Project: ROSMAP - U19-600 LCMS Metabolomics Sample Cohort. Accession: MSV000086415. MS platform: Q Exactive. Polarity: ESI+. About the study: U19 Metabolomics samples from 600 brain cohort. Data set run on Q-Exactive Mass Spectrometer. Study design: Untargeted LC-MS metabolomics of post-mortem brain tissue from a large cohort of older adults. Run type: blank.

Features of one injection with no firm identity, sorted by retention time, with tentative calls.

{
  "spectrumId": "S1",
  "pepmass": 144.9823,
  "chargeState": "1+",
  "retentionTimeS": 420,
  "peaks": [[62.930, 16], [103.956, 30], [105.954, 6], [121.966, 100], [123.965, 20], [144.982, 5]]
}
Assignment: Likely inorganic or metal-containing ion.

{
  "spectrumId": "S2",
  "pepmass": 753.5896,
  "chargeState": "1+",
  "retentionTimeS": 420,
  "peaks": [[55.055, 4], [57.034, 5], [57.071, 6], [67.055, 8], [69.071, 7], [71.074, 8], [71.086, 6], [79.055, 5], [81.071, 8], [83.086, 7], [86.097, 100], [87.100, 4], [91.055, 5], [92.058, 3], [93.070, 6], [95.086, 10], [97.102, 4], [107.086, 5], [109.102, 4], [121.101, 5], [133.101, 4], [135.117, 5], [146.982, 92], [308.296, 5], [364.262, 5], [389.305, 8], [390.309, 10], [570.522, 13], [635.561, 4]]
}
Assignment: Tentatively the lipid SM 36:1;O2 (C41H83N2O6P, [M+Na]+).
Peak assignments: 55.055: C4H7+ | 57.034: C3H5O+ | 57.071: C4H9+ | 67.055: C5H7+ | 69.071: C5H9+ | 71.086: C5H11+ | 79.055: C6H7+ | 81.071: C6H9+ | 83.086: C6H11+ | 86.097: C5H12N+ | 91.055: C7H7+ | 93.070: C7H9+ | 95.086: C7H11+ | 97.102: C7H13+ | 107.086: C8H11+ | 109.102: C8H13+ | 121.101: C9H13+ | 135.117: C10H15+ | 146.982: C2H5NaO4P+ | 308.296: C20H38NO+ | 570.522: C36H69NNaO2+

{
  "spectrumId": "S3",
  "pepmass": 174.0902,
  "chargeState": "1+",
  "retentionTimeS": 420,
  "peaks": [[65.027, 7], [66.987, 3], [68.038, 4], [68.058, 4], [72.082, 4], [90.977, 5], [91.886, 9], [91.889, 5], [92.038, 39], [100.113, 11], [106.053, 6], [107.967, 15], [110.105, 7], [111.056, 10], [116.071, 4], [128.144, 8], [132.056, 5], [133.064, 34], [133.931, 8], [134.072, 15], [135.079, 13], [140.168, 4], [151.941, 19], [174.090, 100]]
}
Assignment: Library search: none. Formula: undetermined.

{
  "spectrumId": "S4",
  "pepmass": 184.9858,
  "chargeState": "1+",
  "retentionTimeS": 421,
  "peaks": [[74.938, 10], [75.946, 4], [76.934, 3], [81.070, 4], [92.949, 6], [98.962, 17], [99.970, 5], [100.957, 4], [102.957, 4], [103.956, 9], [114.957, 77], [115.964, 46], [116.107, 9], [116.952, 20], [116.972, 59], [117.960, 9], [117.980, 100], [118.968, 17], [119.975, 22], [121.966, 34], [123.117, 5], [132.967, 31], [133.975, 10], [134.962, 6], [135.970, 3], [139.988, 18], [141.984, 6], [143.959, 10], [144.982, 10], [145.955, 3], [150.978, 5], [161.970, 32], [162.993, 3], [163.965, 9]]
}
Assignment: Likely inorganic or metal-containing ion. A better scan would help confirm this.

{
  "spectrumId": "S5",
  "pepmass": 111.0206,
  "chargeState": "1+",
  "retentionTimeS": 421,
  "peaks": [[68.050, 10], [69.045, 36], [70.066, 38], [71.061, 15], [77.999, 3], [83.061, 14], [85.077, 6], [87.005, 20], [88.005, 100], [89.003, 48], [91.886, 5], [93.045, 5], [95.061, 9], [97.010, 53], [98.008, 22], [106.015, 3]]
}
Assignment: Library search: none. Formula: undetermined.

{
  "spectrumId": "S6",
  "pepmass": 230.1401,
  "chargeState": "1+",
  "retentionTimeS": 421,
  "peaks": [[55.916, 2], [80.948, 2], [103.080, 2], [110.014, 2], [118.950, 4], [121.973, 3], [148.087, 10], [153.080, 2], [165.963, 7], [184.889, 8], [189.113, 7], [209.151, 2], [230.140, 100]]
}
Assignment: Ion formula C12H16N5+; adduct and structure open. A better scan would help confirm this.

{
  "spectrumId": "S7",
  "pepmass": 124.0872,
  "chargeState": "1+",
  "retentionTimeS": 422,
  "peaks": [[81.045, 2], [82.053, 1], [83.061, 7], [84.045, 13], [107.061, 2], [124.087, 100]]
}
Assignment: Ion formula C6H10N3+; adduct and structure open.

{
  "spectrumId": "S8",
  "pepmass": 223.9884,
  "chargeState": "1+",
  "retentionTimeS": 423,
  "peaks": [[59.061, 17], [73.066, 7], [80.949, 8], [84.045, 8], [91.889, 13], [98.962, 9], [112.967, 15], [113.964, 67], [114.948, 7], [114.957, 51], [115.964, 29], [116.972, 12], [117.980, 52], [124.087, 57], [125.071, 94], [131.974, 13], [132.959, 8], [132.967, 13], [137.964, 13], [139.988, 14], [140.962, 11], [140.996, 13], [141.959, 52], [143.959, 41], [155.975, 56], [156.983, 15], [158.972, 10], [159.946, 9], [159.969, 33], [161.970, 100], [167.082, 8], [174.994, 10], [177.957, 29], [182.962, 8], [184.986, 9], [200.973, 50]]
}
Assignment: Likely inorganic or metal-containing ion.

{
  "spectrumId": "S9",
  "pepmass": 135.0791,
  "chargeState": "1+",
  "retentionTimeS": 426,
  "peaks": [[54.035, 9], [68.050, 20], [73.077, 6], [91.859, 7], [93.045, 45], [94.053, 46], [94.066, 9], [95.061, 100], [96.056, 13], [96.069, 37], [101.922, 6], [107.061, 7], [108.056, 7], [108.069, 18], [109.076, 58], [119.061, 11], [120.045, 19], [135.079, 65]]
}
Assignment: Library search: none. Formula: undetermined. Mass differences fit HCN to 108.069.

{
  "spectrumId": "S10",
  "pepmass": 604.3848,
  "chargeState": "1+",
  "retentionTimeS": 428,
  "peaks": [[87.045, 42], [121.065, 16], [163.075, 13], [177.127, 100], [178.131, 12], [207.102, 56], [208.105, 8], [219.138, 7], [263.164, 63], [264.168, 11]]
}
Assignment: [M+NH4]+ of C34H50O8, probably Cc1cc(CCC(=O)OCCOCCOCCOC(=O)CCc2cc(C)c(O)c(C(C)(C)C)c2)cc(C(C)(C)C)c1O. Likely class: Benzene and substituted derivatives.
Structure candidates for C34H50O8 [M+NH4]+, most likely first: Cc1cc(CCC(=O)OCCOCCOCCOC(=O)CCc2cc(C)c(O)c(C(C)(C)C)c2)cc(C(C)(C)C)c1O (0.85) | not listed (0.15)
Peak assignments: 87.045: C4H7O2+ | 121.065: C8H9O+ | 163.075: C10H11O2+ | 177.127: C12H17O+ from *Cc1cc(C)c(O)c(C(C)(C)C)c1 | 207.102: C12H15O3+ | 219.138: C14H19O2+ from *C(=O)CCc1cc(C)c(O)c(C(C)(C)C)c1 | 263.164: C16H23O3+ from *CCOC(=O)CCc1cc(C)c(O)c(C(C)(C)C)c1

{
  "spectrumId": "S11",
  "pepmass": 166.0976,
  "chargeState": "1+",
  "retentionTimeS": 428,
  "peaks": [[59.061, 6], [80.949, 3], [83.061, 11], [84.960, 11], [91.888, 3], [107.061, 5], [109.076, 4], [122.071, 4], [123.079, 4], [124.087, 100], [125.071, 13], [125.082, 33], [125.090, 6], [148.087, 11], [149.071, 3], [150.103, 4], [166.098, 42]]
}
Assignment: Ion C8H12N3O+, likely [M+H]+ of C8H11N3O; structure open.
Structure candidates for C8H11N3O [M+H]+, most likely first: N-(2,5-dimethylpyrimidin-4-yl)acetamide, CC(=O)Nc1nc(C)ncc1C (in silico) (0.09) | CC(=O)Nc1cnc(C)nc1C (in silico) (0.04) | CC(=O)Nc1nc(C)cnc1C (in silico) (0.04) | not listed (0.83)
Peak assignments: 59.061: C2H7N2+ | 83.061: C4H7N2+ (C4H5NO lost) | 107.061: C6H7N2+ (C2H5NO lost) | 122.071: C6H8N3+ (C2H4O lost) | 124.087: C6H10N3+ (C2H2O lost) | 125.071: C6H9N2O+ (C2H3N lost) | 148.087: C8H10N3+ (H2O lost) | 166.098: precursor

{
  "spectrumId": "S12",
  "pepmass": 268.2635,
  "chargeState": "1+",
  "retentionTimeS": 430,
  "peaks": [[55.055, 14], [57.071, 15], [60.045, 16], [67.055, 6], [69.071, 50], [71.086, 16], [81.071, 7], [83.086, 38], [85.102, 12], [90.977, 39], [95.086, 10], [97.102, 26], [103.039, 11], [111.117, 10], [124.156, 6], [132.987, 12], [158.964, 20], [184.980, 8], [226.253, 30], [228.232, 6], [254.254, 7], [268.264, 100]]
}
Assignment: Tentative composition C17H34NO+.
Peak assignments: 55.055: C4H7+ | 57.071: C4H9+ | 60.045: C2H6NO+ | 67.055: C5H7+ | 69.071: C5H9+ | 71.086: C5H11+ | 81.071: C6H9+ | 83.086: C6H11+ | 85.102: C6H13+ | 95.086: C7H11+ | 97.102: C7H13+ | 111.117: C8H15+ | 228.232: C14H30NO+ (C3H4 lost) | 268.264: precursor

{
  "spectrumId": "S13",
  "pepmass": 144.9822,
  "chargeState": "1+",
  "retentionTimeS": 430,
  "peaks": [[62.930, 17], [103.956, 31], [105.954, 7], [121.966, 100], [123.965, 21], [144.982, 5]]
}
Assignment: Likely inorganic or metal-containing ion.

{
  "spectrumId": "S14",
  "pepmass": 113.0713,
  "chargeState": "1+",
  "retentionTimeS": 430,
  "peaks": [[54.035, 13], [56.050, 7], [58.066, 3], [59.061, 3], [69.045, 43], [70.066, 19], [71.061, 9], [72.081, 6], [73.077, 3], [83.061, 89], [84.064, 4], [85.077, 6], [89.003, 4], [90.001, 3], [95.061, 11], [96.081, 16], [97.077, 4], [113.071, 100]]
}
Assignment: Ion C5H9N2O+, likely [M+H]+ of C5H8N2O; structure open.
Peak assignments: 54.035: C3H4N+ (C2H5NO lost) | 56.050: C3H6N+ (C2H3NO lost) | 69.045: C3H5N2+ (C2H4O lost) | 70.066: C4H8N+ (HNCO lost) | 71.061: C3H7N2+ (C2H2O lost) | 83.061: C4H7N2+ (CH2O lost) | 85.077: C4H9N2+ (CO lost) | 95.061: C5H7N2+ (H2O lost) | 113.071: precursor

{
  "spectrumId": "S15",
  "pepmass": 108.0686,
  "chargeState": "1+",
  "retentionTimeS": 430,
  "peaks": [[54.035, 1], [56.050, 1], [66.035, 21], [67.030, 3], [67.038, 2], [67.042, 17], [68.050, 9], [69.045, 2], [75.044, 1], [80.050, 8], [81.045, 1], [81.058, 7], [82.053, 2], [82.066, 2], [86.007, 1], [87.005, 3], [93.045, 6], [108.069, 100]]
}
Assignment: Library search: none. Formula: undetermined. Mass differences fit HCN to 81.058.

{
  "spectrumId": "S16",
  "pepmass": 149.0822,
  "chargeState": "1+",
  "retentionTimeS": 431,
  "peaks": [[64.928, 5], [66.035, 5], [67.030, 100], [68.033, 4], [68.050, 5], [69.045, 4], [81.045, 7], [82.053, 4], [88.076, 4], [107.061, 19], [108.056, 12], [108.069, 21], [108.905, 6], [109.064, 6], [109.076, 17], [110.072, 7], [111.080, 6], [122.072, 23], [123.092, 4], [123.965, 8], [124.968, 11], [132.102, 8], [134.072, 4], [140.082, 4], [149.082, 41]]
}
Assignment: Ion C7H9N4+, likely [M+H]+ of C7H8N4; structure open.
Structure candidates for C7H8N4 [M+H]+, most likely first: (2,6-dimethylpyrimidin-4-yl)cyanamide, Cc1cc(NC#N)nc(C)n1 (0.40) | (4,6-Dimethylpyrimidin-2-yl)cyanamide, Cc1cc(C)nc(NC#N)n1 (0.14) | 5,7-dimethyl-[1,2,4]triazolo[1,5-a]pyrimidine, Cc1cc(C)n2ncnc2n1 (0.10) | not listed (0.36)
Peak assignments: 66.035: C4H4N+ (C3H5N3 lost) | 67.030: C3H3N2+ (C4H6N2 lost) | 68.050: C4H6N+ (C3H3N3 lost) | 81.045: C4H5N2+ (C3H4N2 lost) | 107.061: C6H7N2+ (CH2N2 lost) | 108.056: C5H6N3+ (C2H3N lost) | 108.069: C6H8N2+• | 109.076: C6H9N2+ (CN2 lost) | 110.072: C5H8N3+ (C2HN lost) | 122.072: C6H8N3+ (HCN lost) | 149.082: precursor
